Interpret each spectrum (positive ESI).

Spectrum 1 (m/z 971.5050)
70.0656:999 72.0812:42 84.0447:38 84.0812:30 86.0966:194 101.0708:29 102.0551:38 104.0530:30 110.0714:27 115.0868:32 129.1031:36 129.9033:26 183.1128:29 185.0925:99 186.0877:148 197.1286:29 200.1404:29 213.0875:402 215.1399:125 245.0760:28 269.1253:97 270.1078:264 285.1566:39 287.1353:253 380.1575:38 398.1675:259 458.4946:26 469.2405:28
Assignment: By mass alone: 86.0966 C5H12N+, 70.0656 C4H8N+. Possible markers: 86.0966 (leucine or isoleucine immonium), 70.0656 (proline immonium). No formula scored well. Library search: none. Observed at 2.8 min.

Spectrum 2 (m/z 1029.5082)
60.0448:75[C2H6NO+] 70.0656:999[C4H8N+] 72.0812:329[C4H10N+] 74.0603:81[C3H8NO+] 84.0444:74[C4H6NO+] 84.0810:278[C5H10N+] 86.0967:172[C5H12N+] 104.0530:294[C4H10NS+] 110.0712:56[C5H8N3+] 120.0810:574[C8H10N+] 129.1027:437 130.0865:84[C6H12NO2+] 132.0806:45[C9H10N+] 147.1129:164[C6H15N2O2+] 159.1132:259[C7H15N2O2+] 171.1127:141[C8H15N2O2+] 181.0972:265 206.1003:255 219.1128:69 230.1503:129[C10H20N3O3+] 248.1609:223[C10H22N3O4+] 251.1213:599 279.1165:192 282.1454:123 288.1343:140 350.1561:50 446.2645:185 908.4448:48
Assignment: Tentative composition C48H73N10O13S+. Estimated probability 0.72. Observed at 3.0 min.
Chance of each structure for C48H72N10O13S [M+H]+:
- CSCCC(N)C(=O)NC(Cc1ccccc1)C(=O)NC(C)C(=O)NC(CO)C(=O)NC(Cc1ccccc1)C(=O)N1CCCC1C(=O)NC(C(=O)NC(C(=O)NC(CCCCN)C(=O)O)C(C)O)C(C)O (in silico) (0.12)
- none of these (0.88)

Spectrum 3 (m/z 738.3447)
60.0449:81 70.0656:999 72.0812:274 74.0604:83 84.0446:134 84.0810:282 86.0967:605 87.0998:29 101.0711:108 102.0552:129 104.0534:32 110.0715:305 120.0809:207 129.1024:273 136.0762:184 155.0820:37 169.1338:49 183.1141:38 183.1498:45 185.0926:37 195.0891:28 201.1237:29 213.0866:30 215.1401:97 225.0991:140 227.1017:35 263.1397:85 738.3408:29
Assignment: By mass alone: 136.0762 C8H10NO+, 120.0809 C8H10N+, 110.0715 C5H8N3+, 102.0552 C4H8NO2+, 101.0711 C4H9N2O+, 86.0967 C5H12N+, 84.0810 C5H10N+, 84.0446 C4H6NO+, 74.0604 C3H8NO+, 72.0812 C4H10N+, 70.0656 C4H8N+, 60.0449 C2H6NO+. Possible markers: 136.0762 (tyrosine immonium), 120.0809 (phenylalanine immonium), 110.0715 (histidine immonium). No formula scored well. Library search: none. Observed at 2.9 min.

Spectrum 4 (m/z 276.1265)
56.0501:90[C3H6N+] 67.0547:126[C5H7+] 69.0704:100[C5H9+] 70.0655:126[C4H8N+] 76.0219:130[C2H6NS+] 84.0446:86[C4H6NO+ loss of C8H16O3S] 86.0061:221[C3H4NS+ loss of C9H18O4] 86.0967:160[C5H12N+ loss of C7H10O4S] 86.9902:120[C3H3OS+ loss of C9H19NO3] 93.0701:218[C7H9+ loss of C5H13NO4S] 97.0108:320[C5H5S+ loss of C7H17NO4] 109.1014:213[C8H13+ loss of C4H9NO4S] 120.0810:166[C8H10N+ loss of C4H12O4S] 129.1025:87 132.0117:394[C4H6NO2S+ loss of C8H16O2] 135.0806:132[C9H11O+ loss of C3H11NO3S] 137.0965:127[C9H13O+ loss of C3H9NO3S] 151.0577:114[C9H11S+ loss of C3H11NO4] 154.1229:368[C9H16NO+ loss of C3H6O3S] 172.1334:156[C9H18NO2+ loss of C3H4O2S] 177.0739:97[C11H13S+ loss of CH9NO4] 195.0843:205[C11H15OS+ loss of CH7NO3] 212.1109:554[C11H18NOS+ loss of CH2O2 + H2O] 223.0798:95[C12H15O2S+ loss of 2 H2O + NH3] 230.1213:342[C11H20NO2S+ loss of CH2O2] 258.1162:267[C12H20NO3S+ loss of H2O] 259.1000:165[C12H19O4S+ loss of NH3] 276.1267:999[precursor]
Assignment: Tentatively 2-(7-carboxyheptyl)-1,3-thiazolidine-4-carboxylic acid, O=C(O)CCCCCCCC1NC(C(=O)O)CS1 (C12H21NO4S, [M+H]+). Estimated probability 0.68. Observed at 2.8 min.
Chance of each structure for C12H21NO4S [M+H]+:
- 2-(7-carboxyheptyl)-1,3-thiazolidine-4-carboxylic acid, O=C(O)CCCCCCCC1NC(C(=O)O)CS1 (0.68)
- none of these (0.32)

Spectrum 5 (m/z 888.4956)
70.0656:157[C4H8N+] 72.0812:999[C4H10N+] 84.0810:254[C5H10N+] 86.0966:610[C5H12N+] 115.0869:125[C5H11N2O+] 129.1024:300 130.0865:165[C6H12NO2+] 141.1023:140[C7H13N2O+] 143.0819:201[C6H11N2O2+] 143.1183:121[C7H15N2O+] 147.1130:207[C6H15N2O2+] 159.0920:863[C10H11N2+] 183.1495:114[C10H19N2O+] 186.1243:125[C8H16N3O2+] 187.1077:141[C8H15N2O3+] 197.1294:106[C10H17N2O2+] 198.0878:146[C8H12N3O3+] 204.1348:435[C8H18N3O3+] 211.1449:208[C11H19N2O2+] 216.0984:164[C8H14N3O4+] 226.1194:148[C10H16N3O3+] 242.1510:97[C11H20N3O3+] 244.1298:81 258.1456:118 269.1248:235 287.1351:120 390.2144:305 400.2198:121
Assignment: Tentative composition C41H66N11O11+. Estimated probability 0.65. Observed at 2.8 min.

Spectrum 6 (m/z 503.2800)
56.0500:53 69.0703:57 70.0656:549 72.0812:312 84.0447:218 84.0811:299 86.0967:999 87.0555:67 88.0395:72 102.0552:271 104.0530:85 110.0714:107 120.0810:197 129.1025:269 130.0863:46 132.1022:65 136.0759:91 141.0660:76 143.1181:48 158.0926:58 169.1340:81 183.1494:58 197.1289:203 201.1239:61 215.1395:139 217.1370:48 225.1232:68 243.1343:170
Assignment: By mass alone: 169.1340 C9H17N2O+, 158.0926 C6H12N3O2+, 141.0660 C6H9N2O2+, 136.0759 C8H10NO+, 132.1022 C6H14NO2+, 120.0810 C8H10N+, 110.0714 C5H8N3+, 102.0552 C4H8NO2+, 88.0395 C3H6NO2+, 87.0555 C3H7N2O+, 86.0967 C5H12N+, 84.0811 C5H10N+, 84.0447 C4H6NO+, 72.0812 C4H10N+, 70.0656 C4H8N+, 69.0703 C5H9+, 56.0500 C3H6N+. Possible markers: 120.0810 (phenylalanine immonium), 86.0967 (leucine or isoleucine immonium), 84.0811 (lysine or pipecolate immonium). Tentative formulas, best first: C25H39N6O3S+ (95% of fragment height). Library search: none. Observed at 2.9 min.

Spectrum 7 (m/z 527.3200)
70.0655:999[C4H8N+] 72.0812:371[C4H10N+] 74.0604:83[C3H8NO+] 84.0446:143[C4H6NO+] 84.0810:275[C5H10N+] 86.0966:973[C5H12N+] 87.0557:58[C3H7N2O+] 101.0711:85[C4H9N2O+] 102.0551:117[C4H8NO2+] 104.0529:60 110.0714:212[C5H8N3+] 120.0809:113[C8H10N+] 129.1024:346 136.0759:144[C8H10NO+] 141.1023:155[C7H13N2O+] 143.1182:69[C7H15N2O+] 147.1133:67[C6H15N2O2+] 169.0974:286[C8H13N2O2+] 183.1132:82[C9H15N2O2+] 183.1490:94[C10H19N2O+] 187.1080:426[C8H15N2O3+] 200.1396:386[C9H18N3O2+] 201.1236:61[C9H17N2O3+] 215.1399:86[C10H19N2O3+] 228.1347:270[C10H18N3O3+] 229.1555:85[C11H21N2O3+] 268.1653:101[C13H22N3O3+] 341.2190:90[C16H29N4O4+ loss of C8H14N2O3]
Assignment: C24H43N6O7+; most likely C24H42N6O7 as [M+H]+. No structure assigned. Estimated probability 0.77. Observed at 2.7 min.

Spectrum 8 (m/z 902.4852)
70.0656:961[C4H8N+] 72.0812:229[C4H10N+] 74.0604:105[C3H8NO+] 84.0447:117[C4H6NO+] 84.0812:110[C5H10N+] 86.0966:999[C5H12N+] 101.0711:85[C4H9N2O+] 102.0550:101[C4H8NO2+] 110.0714:110[C5H8N3+] 129.1025:103 157.0974:91[C7H13N2O2+] 157.1341:88[C8H17N2O+] 173.0926:494[C7H13N2O3+] 185.0926:192[C8H13N2O3+] 185.1286:82[C9H17N2O2+] 197.1290:202[C10H17N2O2+] 215.1395:325[C10H19N2O3+] 225.1237:114[C11H17N2O3+] 241.1547:113[C12H21N2O3+] 243.1345:96 268.1645:100[C11H20N6O2+•] 286.1763:233[C13H24N3O4+] 304.1494:429 308.1613:220 326.1710:89[C15H24N3O5+] 375.1884:101 397.2063:195 486.2558:105
Assignment: Tentative composition C39H68N9O15+. Estimated probability 0.66. Observed at 2.8 min.

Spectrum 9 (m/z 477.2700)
55.0549:49[C4H7+] 56.0501:40[C3H6N+] 70.0655:719[C4H8N+] 72.0812:562[C4H10N+] 74.0603:52[C3H8NO+] 84.0446:280[C4H6NO+] 84.0811:169[C5H10N+] 86.0966:999[C5H12N+] 87.0555:38 87.0998:55 88.0393:46[C3H6NO2+] 101.0711:87[C4H9N2O+] 102.0552:97[C4H8NO2+] 104.0528:48 110.0715:456[C5H8N3+] 118.0865:67[C5H12NO2+] 120.0810:277[C8H10N+] 129.1024:254 136.0760:49[C8H10NO+] 143.0817:68[C6H11N2O2+] 155.0818:45[C7H11N2O2+] 173.0920:47[C7H13N2O3+] 183.1130:87[C9H15N2O2+] 187.1444:180[C9H19N2O2+] 199.1801:59[C11H23N2O+] 201.1237:125[C9H17N2O3+] 215.1397:82[C10H19N2O3+] 263.1398:207[C14H19N2O3+]
Assignment: Tentative composition C22H38N4NaO6+. Another ion of the same compound would help confirm this. Estimated probability 0.64. Observed at 2.9 min.

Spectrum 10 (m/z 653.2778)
70.0656:714[C4H8N+] 72.0812:491[C4H10N+] 74.0604:87[C3H8NO+] 84.0446:119[C4H6NO+] 84.0810:134[C5H10N+] 86.0967:462[C5H12N+] 88.0394:61[C3H6NO2+] 101.0711:44[C4H9N2O+] 102.0551:81[C4H8NO2+] 110.0715:189[C5H8N3+] 120.0810:999[C8H10N+] 129.1025:113 130.0502:48[C5H8NO3+] 132.1023:70[C6H14NO2+] 136.0760:89[C8H10NO+] 143.1183:164[C7H15N2O+] 169.1335:50[C9H17N2O+] 171.1129:83[C8H15N2O2+] 175.0715:43[C6H11N2O4+] 183.1496:52[C10H19N2O+] 199.1087:48[C9H15N2O3+] 201.1234:56[C9H17N2O3+] 203.0664:45[C7H11N2O5+] 207.1136:62[C11H15N2O2+] 244.1674:45 247.1297:52 320.1248:121[C15H18N3O5+] 332.1253:57[C16H18N3O5+]
Assignment: Tentative composition C28H41N6O12+. Estimated probability 0.69. Observed at 3.0 min.

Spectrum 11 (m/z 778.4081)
70.0656:999[C4H8N+] 72.0811:221[C4H10N+] 84.0446:121[C4H6NO+] 84.0811:160[C5H10N+] 86.0966:313[C5H12N+] 101.0712:110[C4H9N2O+] 102.0553:69[C4H8NO2+] 104.0530:201 110.0715:680[C5H8N3+] 120.0808:238[C8H10N+] 129.1027:228 130.0864:35 136.0760:104[C8H10NO+] 147.1130:43[C6H15N2O2+] 157.0973:39 170.0451:34 183.1498:203[C10H19N2O+] 187.0717:76[C7H11N2O4+] 201.1236:40[C9H17N2O3+] 204.0979:79[C7H14N3O4+] 211.1448:117[C11H19N2O2+] 222.1226:35 235.1204:41 336.1652:84[C14H26NO8+] 380.1913:164[C16H30NO9+] 435.2325:45 479.2579:80 778.4100:243[precursor]
Assignment: Tentative composition C35H56N9O11+. Another ion of the same compound would help confirm this. Estimated probability 0.58. Observed at 2.8 min.

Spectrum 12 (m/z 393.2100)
70.0656:167[C4H8N+] 72.0812:116[C4H10N+] 84.0446:47[C4H6NO+] 84.0810:78[C5H10N+] 86.0967:495[C5H12N+] 88.0397:24 102.0552:20 110.0715:70[C5H8N3+] 116.0708:21 120.0810:999[C8H10N+] 121.0844:40 129.1025:68 136.0761:41[C8H10NO+] 141.1026:29 143.1182:203[C7H15N2O+] 166.0869:40 171.1132:46[C8H15N2O2+] 183.1133:34 200.1395:52[C9H18N3O2+ loss of C8H12NNaO3] 201.1237:187[C9H17N2O3+ loss of C8H13N2NaO2] 223.1082:247[C11H15N2O3+ loss of C6H15N2NaO2] 229.1187:24
Assignment: Tentative composition C17H30N4NaO5+. Another ion of the same compound would help confirm this. Estimated probability 0.64. Observed at 2.9 min.

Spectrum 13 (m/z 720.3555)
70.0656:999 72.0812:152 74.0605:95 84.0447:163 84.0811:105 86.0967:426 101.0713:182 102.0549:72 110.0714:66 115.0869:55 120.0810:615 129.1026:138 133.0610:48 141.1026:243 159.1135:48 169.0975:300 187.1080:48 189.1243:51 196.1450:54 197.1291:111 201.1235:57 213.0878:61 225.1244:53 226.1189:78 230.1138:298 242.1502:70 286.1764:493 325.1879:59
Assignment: By mass alone: 169.0975 C8H13N2O2+, 141.1026 C7H13N2O+, 120.0810 C8H10N+, 115.0869 C5H11N2O+, 110.0714 C5H8N3+, 102.0549 C4H8NO2+, 101.0713 C4H9N2O+, 86.0967 C5H12N+, 84.0811 C5H10N+, 84.0447 C4H6NO+, 74.0605 C3H8NO+, 72.0812 C4H10N+, 70.0656 C4H8N+. Possible markers: 120.0810 (phenylalanine immonium), 86.0967 (leucine or isoleucine immonium), 84.0447 (glutamate or glutamine fragment). No formula scored well. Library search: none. Observed at 2.9 min.

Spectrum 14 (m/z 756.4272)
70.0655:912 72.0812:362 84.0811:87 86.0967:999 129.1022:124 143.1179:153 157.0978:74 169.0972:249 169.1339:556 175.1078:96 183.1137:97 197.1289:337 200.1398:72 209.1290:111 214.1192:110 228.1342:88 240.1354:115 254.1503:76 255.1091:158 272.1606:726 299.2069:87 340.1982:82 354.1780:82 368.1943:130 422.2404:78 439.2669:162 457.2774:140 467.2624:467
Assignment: By mass alone: 169.1339 C9H17N2O+, 169.0972 C8H13N2O2+, 157.0978 C7H13N2O2+, 143.1179 C7H15N2O+, 86.0967 C5H12N+, 84.0811 C5H10N+, 72.0812 C4H10N+, 70.0655 C4H8N+. Possible markers: 86.0967 (leucine or isoleucine immonium), 70.0655 (proline immonium). No formula scored well. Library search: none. Observed at 2.8 min.

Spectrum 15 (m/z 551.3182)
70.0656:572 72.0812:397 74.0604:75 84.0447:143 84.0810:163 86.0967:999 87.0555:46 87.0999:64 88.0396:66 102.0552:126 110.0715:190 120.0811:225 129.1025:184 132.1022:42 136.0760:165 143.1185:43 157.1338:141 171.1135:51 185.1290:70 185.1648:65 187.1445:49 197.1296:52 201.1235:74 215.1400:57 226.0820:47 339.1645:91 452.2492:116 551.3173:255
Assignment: By mass alone: 157.1338 C8H17N2O+, 136.0760 C8H10NO+, 120.0811 C8H10N+, 110.0715 C5H8N3+, 102.0552 C4H8NO2+, 88.0396 C3H6NO2+, 86.0967 C5H12N+, 84.0810 C5H10N+, 84.0447 C4H6NO+, 74.0604 C3H8NO+, 72.0812 C4H10N+, 70.0656 C4H8N+. Possible markers: 136.0760 (tyrosine immonium), 120.0811 (phenylalanine immonium), 110.0715 (histidine immonium). Tentative formulas, best first: C25H47N2O11+ (92% of fragment height). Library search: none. Observed at 2.9 min.

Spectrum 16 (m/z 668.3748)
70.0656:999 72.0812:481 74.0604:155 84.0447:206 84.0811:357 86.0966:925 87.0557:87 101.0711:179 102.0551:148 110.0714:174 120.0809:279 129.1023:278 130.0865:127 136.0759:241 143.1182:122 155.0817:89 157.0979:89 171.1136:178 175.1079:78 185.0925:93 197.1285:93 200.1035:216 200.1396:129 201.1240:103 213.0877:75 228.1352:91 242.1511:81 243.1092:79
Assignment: By mass alone: 157.0979 C7H13N2O2+, 155.0817 C7H11N2O2+, 143.1182 C7H15N2O+, 136.0759 C8H10NO+, 130.0865 C6H12NO2+, 120.0809 C8H10N+, 110.0714 C5H8N3+, 102.0551 C4H8NO2+, 101.0711 C4H9N2O+, 87.0557 C3H7N2O+, 86.0966 C5H12N+, 84.0811 C5H10N+, 84.0447 C4H6NO+, 74.0604 C3H8NO+, 72.0812 C4H10N+, 70.0656 C4H8N+. Possible markers: 136.0759 (tyrosine immonium), 120.0809 (phenylalanine immonium), 110.0714 (histidine immonium). No formula scored well. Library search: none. Observed at 2.8 min.

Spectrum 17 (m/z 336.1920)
70.0656:226[C4H8N+] 72.0812:79[C4H10N+] 84.0810:49[C5H10N+] 86.0967:759[C5H12N+] 120.0810:508[C8H10N+] 136.0760:45[C8H10NO+] 143.1182:999[C7H15N2O+ loss of C10H11NO3] 166.0866:343[C9H12NO2+ loss of C8H14N2O2] 171.1132:160[C8H15N2O2+ loss of C9H11NO2] 173.0925:142[C7H13N2O3+ loss of C10H13NO] 177.1021:43[C10H13N2O+ loss of C7H13NO3]
Assignment: Tentatively Gly-Leu-Phe, CC(C)CC(NC(=O)CN)C(=O)NC(Cc1ccccc1)C(=O)O or a related isomer (C17H25N3O4, [M+H]+). Estimated probability 0.52. Observed at 3.0 min.
Chance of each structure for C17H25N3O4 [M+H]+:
- Gly-Ile-Phe, CCC(C)C(NC(=O)CN)C(=O)NC(Cc1ccccc1)C(=O)O (0.22)
- Gly-Leu-Phe, CC(C)CC(NC(=O)CN)C(=O)NC(Cc1ccccc1)C(=O)O (0.19)
- none of these (0.59)

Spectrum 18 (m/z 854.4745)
70.0655:857[C4H8N+] 84.0445:306[C4H6NO+] 86.0967:960[C5H12N+] 101.0712:516[C4H9N2O+] 129.0660:323[C5H9N2O2+] 129.1022:164 155.0819:264[C7H11N2O2+] 169.1340:291[C9H17N2O+] 171.1131:191[C8H15N2O2+] 187.1077:418[C8H15N2O3+] 197.1292:324[C10H17N2O2+] 200.1033:999[C8H14N3O3+] 200.1396:599[C9H18N3O2+] 217.1299:199[C8H17N4O3+] 225.0987:178[C9H13N4O3+] 226.0829:308 228.1344:473[C10H18N3O3+] 242.1501:179[C11H20N3O3+] 243.1090:410[C9H15N4O4+] 268.1671:168[C15H24O4+•] 285.1567:174 314.1465:270 339.1676:221 356.1932:219 425.1795:163 538.2631:206 555.2900:200 651.3486:210
Assignment: C37H64N11O12+; most likely C37H63N11O12 as [M+H]+. No structure assigned. Estimated probability 0.89. Observed at 2.8 min.

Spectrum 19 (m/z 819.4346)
70.0656:999[C4H8N+] 72.0812:446[C4H10N+] 84.0447:145[C4H6NO+] 84.0810:170[C5H10N+] 86.0967:543[C5H12N+] 101.0713:122[C4H9N2O+] 102.0551:103[C4H8NO2+] 110.0717:66[C5H8N3+] 120.0810:150[C8H10N+] 129.1026:183 143.1180:219[C7H15N2O+] 155.0818:56[C7H11N2O2+] 169.0975:116[C8H13N2O2+] 171.1125:211[C8H15N2O2+] 173.1291:210[C8H17N2O2+] 183.1131:127[C9H15N2O2+] 201.1246:192 321.1896:63 350.1711:55 353.2186:223 452.2866:137 463.2655:114 489.2796:138 515.2645:99 561.2665:68 578.2996:69 645.3703:164 819.4331:188[precursor]
Assignment: C35H60N10NaO11+; most likely C35H60N10O11 as [M+Na]+. No structure assigned. Another ion of the same compound would help confirm this. Estimated probability 0.72. Observed at 3.0 min.

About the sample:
Species: Mus musculus
MS platform: Q Exactive
Preparation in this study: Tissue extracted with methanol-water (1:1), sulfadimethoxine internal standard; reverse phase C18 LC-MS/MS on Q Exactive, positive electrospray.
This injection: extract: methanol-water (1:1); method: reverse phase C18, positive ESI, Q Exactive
Dataset: ABX 3D Mouse Plates 1-16
Keywords: 3DMouse
Accession: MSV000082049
